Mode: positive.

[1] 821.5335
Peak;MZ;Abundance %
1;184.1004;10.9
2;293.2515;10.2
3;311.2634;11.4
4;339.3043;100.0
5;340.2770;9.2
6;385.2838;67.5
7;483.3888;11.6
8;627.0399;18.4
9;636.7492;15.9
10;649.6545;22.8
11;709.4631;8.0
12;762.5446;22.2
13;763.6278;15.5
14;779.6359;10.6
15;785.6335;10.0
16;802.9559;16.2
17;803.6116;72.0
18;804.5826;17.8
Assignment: Ion formula probably C46H78O10P+. This scan alone may not settle the call. Much of the strong signal is not assigned to this ion. tR 2295 s.

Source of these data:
Source: Mus musculus
Mass spectrometer: LTQ Orbitrap Velos
Preparation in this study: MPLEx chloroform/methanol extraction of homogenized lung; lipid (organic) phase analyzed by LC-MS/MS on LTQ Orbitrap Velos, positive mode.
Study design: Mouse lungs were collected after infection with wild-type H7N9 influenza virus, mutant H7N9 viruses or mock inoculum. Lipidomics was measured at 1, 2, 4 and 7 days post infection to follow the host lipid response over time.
Sample metadata: method: lipidomics LC-MS/MS positive mode, LTQ Orbitrap Velos; time: 4 days; material: lung
Data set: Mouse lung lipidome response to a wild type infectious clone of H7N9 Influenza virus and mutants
